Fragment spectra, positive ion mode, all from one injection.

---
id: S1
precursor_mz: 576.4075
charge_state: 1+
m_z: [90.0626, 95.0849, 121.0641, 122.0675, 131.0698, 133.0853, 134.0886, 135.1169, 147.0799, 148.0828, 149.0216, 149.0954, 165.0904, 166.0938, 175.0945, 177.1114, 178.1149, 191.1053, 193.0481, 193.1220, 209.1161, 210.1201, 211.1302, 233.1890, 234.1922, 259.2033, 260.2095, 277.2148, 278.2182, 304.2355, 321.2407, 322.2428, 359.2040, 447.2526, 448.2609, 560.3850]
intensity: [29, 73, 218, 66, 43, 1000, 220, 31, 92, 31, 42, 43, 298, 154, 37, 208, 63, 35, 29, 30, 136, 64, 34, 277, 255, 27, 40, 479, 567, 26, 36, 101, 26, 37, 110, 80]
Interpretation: [M+NH4]+ of C30H54O9; a weak lead is Anapoe-X-114, CC(C)(C)CC(C)(C)c1ccc(OCCOCCOCCOCCOCCOCCOCCOCCO)cc1 or something close to it. (p = 0.52). RT 579 s.
Chance of each structure for C30H54O9 [M+NH4]+: 0.29 Anapoe-X-114, CC(C)(C)CC(C)(C)c1ccc(OCCOCCOCCOCCOCCOCCOCCOCCO)cc1 | 0.08 CCCCCCCCc1ccc(OCCOCCOCCOCCOCCOCCOCCOCCO)cc1 | 0.63 not listed
Peaks: 95.0849 = C7H11+ | 121.0641 = C8H9O+ | 131.0698 = C6H11O3+ | 133.0853 = C6H13O3+ | 147.0799 = C10H11O+ | 149.0216 = C8H5O3+ | 149.0954 = C10H13O+ | 165.0904 = C10H13O2+ | 177.1114 = C8H17O4+ | 209.1161 = C12H17O3+ | 233.1890 = C16H25O+ | 277.2148 = C18H29O2+

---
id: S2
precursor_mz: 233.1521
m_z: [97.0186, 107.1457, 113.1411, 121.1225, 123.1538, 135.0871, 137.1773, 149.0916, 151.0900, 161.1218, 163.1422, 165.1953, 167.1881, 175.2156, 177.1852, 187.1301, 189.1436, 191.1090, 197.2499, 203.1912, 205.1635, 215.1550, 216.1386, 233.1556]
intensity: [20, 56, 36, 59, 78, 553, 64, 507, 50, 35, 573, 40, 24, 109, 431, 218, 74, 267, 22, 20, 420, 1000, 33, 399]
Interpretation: Ion formula C15H21O2+; adduct and structure open. This scan alone may not settle the call. Some main peaks are unassigned, so the spectrum may be mixed. RT 581 s.

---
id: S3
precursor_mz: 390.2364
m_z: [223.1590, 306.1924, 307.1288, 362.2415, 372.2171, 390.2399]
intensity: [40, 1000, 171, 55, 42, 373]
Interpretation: Tentative formulas, best first: C21H32N3O4+ (57% of fragment height). RT 584 s.

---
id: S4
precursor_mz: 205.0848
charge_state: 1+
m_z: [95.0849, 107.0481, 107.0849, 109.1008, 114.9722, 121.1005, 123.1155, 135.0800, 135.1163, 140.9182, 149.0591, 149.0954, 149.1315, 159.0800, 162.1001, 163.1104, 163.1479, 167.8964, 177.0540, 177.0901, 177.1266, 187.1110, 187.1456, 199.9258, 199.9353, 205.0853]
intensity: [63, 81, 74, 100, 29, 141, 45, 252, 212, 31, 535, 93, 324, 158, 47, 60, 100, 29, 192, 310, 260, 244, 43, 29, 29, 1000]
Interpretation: Best ion formula, uncertain: C12H13O3+. (p = 0.62). RT 584 s.
Chance of each structure for C12H14O4 [M+H-H2O]+: 0.17 4-(4-ethoxyphenyl)-4-oxobutanoic acid, CCOc1ccc(C(=O)CCC(=O)O)cc1 | 0.83 not listed
Peaks: 107.0481 = C7H7O+ (loss of C5H6O2) | 107.0849 = C8H11+ (loss of C4H2O3) | 121.1005 = C9H13+ (loss of C3O3) | 135.0800 = C9H11O+ (loss of C3H2O2) | 149.0591 = C9H9O2+ (loss of C3H4O) | 149.0954 = C10H13O+ (loss of C2O2) | 159.0800 = C11H11O+ (loss of CH2O2) | 177.0540 = C10H9O3+ (loss of C2H4) | 177.0901 = C11H13O2+ (loss of CO) | 205.0853 = C12H13O3+ precursor

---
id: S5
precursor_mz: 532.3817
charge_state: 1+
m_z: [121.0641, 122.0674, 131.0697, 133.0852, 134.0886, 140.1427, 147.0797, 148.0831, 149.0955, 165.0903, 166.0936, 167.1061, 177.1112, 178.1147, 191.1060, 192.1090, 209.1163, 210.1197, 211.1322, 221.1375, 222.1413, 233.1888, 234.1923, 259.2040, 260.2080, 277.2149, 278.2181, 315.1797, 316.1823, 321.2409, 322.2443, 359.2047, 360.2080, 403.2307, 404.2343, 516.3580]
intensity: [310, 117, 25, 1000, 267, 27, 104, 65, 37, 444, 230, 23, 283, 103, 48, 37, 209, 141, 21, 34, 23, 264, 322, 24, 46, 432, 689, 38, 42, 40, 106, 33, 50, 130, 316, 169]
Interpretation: [M+NH4]+ of C28H50O8; a weak lead is CC(C)(C)CC(C)(C)c1ccc(OCCOCCOCCOCCOCCOCCOCCO)cc1 or something close to it. Class: Benzene and substituted derivatives. (p = 0.52). RT 584 s.
Chance of each structure for C28H50O8 [M+NH4]+: 0.42 CC(C)(C)CC(C)(C)c1ccc(OCCOCCOCCOCCOCCOCCOCCO)cc1 | 0.03 CCCCCC(C)(C)c1ccc(OCCOCCOCCOCCOCCOCCOCCO)cc1 | 0.55 not listed
Peaks: 121.0641 = C8H9O+ | 147.0797 = C10H11O+ | 165.0903 = C10H13O2+ | 191.1060 = C12H15O2+ | 209.1163 = C12H17O3+ | 233.1888 = C16H25O+ | 277.2149 = C18H29O2+ | 403.2307 = C20H35O8+

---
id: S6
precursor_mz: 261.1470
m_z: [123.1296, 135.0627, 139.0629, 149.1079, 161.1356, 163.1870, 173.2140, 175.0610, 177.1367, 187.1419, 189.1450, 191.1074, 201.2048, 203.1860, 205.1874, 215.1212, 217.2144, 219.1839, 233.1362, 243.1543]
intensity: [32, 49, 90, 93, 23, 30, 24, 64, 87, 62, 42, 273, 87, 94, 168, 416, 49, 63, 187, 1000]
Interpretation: Ion formula C16H21O3+; adduct and structure open. This scan alone may not settle the call. Some main peaks are unassigned, so the spectrum may be mixed. RT 587 s.

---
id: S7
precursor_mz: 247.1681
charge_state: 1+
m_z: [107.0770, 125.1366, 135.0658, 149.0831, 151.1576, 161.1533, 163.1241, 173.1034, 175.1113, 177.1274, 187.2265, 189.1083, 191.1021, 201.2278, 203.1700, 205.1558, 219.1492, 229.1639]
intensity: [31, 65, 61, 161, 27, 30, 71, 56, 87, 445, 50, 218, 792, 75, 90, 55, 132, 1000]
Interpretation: Ion formula C16H23O2+; adduct and structure open. This scan alone may not settle the call. Some main peaks are unassigned, so the spectrum may be mixed. RT 590 s.

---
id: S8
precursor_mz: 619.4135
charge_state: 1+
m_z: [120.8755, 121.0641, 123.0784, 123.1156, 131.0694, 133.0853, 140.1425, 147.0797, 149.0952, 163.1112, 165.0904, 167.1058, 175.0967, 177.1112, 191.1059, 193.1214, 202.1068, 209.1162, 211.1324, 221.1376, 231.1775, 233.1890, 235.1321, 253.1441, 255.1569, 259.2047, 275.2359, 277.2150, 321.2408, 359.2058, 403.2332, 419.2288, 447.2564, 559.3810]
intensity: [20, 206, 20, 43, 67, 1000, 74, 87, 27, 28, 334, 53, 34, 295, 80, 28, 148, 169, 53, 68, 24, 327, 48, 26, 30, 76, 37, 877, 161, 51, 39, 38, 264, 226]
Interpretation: By mass alone: 140.1425 C9H18N+, 133.0853 C6H13O3+, 131.0694 C6H11O3+, 121.0641 C8H9O+. Tentative formulas, best first: C31H59N2O10+ (100% of fragment height). RT 593 s.

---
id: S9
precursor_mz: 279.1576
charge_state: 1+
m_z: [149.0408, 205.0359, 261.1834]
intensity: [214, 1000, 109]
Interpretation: Best ion formula, uncertain: C16H23O4+. Some main peaks are unassigned, so the spectrum may be mixed. RT 596 s.

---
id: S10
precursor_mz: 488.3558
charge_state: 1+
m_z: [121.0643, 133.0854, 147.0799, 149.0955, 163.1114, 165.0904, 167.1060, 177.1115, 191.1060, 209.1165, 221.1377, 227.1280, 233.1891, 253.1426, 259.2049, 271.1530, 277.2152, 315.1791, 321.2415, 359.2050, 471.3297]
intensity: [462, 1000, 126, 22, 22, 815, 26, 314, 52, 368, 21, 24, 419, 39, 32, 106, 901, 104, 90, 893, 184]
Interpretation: [M+NH4]+ of C26H46O7, probably CC(C)(C)CC(C)(C)c1ccc(OCCOCCOCCOCCOCCOCCO)cc1. Class: Benzene and substituted derivatives. (p = 0.73). RT 596 s.
Chance of each structure for C26H46O7 [M+NH4]+: 0.73 CC(C)(C)CC(C)(C)c1ccc(OCCOCCOCCOCCOCCOCCO)cc1 | 0.27 not listed
Peaks: 121.0643 = C8H9O+ | 147.0799 = C10H11O+ | 165.0904 = C10H13O2+ | 191.1060 = C12H15O2+ | 209.1165 = C12H17O3+ | 233.1891 = C16H25O+ (piece *CCOc1ccc(C(C)(C)CC(C)(C)C)cc1) | 271.1530 = C14H23O5+ | 315.1791 = C16H27O6+ | 359.2050 = C18H31O7+ (piece *c1ccc(OCCOCCOCCOCCOCCOCCO)cc1) | 471.3297 = C26H47O7+ (loss of NH3)

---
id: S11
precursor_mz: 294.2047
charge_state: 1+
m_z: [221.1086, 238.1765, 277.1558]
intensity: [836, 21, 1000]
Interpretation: Ion formula C17H28NO3+; adduct and structure open. Some main peaks are unassigned, so the spectrum may be mixed. RT 597 s.

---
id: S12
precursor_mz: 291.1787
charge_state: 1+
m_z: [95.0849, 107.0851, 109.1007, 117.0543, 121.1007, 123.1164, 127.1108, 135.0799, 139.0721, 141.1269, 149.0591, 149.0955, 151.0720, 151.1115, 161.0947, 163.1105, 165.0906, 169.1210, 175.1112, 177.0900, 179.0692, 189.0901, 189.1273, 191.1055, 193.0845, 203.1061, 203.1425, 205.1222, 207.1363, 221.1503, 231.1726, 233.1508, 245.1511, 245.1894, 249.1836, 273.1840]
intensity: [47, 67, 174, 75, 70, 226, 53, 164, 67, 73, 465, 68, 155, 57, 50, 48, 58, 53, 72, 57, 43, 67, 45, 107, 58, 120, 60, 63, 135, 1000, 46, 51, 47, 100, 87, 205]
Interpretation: Best ion formula, uncertain: C14H27O6+. The call may need more than this one scan. (p = 0.54). RT 597 s.
Peaks: 95.0849 = C7H11+ | 107.0851 = C8H11+ | 109.1007 = C8H13+ | 117.0543 = C5H9O3+ | 121.1007 = C9H13+ | 123.1164 = C9H15+ | 127.1108 = C8H15O+ | 135.0799 = C9H11O+ | 141.1269 = C9H17O+ | 149.0591 = C9H9O2+ | 149.0955 = C10H13O+ | 151.1115 = C10H15O+ | 161.0947 = C11H13O+ | 163.1105 = C11H15O+ | 169.1210 = C10H17O2+ | 175.1112 = C12H15O+ | 177.0900 = C11H13O2+ | 189.0901 = C12H13O2+ | 189.1273 = C13H17O+ | 191.1055 = C12H15O2+ | 193.0845 = C11H13O3+ (loss of C3H14O3) | 203.1061 = C13H15O2+ (loss of CH12O4) | 205.1222 = C13H17O2+ (loss of CH10O4) | 207.1363 = C13H19O2+ (loss of CH8O4)

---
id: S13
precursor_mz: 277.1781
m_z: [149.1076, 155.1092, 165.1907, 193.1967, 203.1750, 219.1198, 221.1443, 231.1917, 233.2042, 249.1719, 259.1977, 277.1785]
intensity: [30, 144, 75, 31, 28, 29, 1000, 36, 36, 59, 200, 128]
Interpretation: Ion formula C17H25O3+; adduct and structure open. This scan alone may not settle the call. Some main peaks are unassigned, so the spectrum may be mixed. RT 600 s.

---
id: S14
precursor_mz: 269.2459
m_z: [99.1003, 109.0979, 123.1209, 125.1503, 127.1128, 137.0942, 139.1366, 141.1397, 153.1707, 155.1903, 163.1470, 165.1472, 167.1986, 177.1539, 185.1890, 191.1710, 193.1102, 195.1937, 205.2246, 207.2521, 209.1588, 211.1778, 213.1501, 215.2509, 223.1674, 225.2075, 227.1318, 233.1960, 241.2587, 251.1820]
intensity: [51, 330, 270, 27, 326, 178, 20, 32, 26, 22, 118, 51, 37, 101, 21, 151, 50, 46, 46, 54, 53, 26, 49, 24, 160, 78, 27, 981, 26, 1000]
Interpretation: Ion formula C17H33O2+; adduct and structure open. This scan alone may not settle the call. Some main peaks are unassigned, so the spectrum may be mixed. RT 603 s.

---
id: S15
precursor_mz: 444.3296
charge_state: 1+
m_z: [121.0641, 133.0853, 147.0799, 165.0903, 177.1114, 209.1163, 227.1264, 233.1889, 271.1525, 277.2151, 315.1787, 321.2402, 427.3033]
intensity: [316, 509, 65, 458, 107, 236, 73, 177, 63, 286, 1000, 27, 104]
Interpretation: [M+NH4]+ of C24H42O6, probably CC(C)(C)CC(C)(C)c1ccc(OCCOCCOCCOCCOCCO)cc1. Class: Benzene and substituted derivatives. (p = 0.71). RT 606 s.
Chance of each structure for C24H42O6 [M+NH4]+: 0.71 CC(C)(C)CC(C)(C)c1ccc(OCCOCCOCCOCCOCCO)cc1 | 0.04 CCCCCC(C)(C)c1ccc(OCCOCCOCCOCCOCCO)cc1 | 0.25 not listed
Peaks: 121.0641 = C8H9O+ | 147.0799 = C10H11O+ | 165.0903 = C10H13O2+ | 209.1163 = C12H17O3+ | 227.1264 = C12H19O4+ | 233.1889 = C16H25O+ (piece *CCOc1ccc(C(C)(C)CC(C)(C)C)cc1) | 271.1525 = C14H23O5+ | 315.1787 = C16H27O6+ (piece *c1ccc(OCCOCCOCCOCCOCCO)cc1) | 427.3033 = C24H43O6+ (loss of NH3)

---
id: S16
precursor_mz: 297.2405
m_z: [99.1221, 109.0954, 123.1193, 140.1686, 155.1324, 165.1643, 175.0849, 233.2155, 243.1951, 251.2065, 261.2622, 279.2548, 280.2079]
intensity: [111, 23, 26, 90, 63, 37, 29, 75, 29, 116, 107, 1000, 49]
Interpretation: Best ion formula, uncertain: C18H33O3+. Some main peaks are unassigned, so the spectrum may be mixed. RT 609 s.

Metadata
Source: Homo sapiens
MS platform: LTQ Orbitrap Velos
Treatment: icMERS-CoV infection
Time: 12 h
Material: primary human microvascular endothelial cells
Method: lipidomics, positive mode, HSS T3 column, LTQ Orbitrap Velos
Extract: MPLEx chloroform phase (lipids)
Study: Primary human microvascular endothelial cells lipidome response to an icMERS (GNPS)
Tags: omics, lipidomics, MERS-CoV
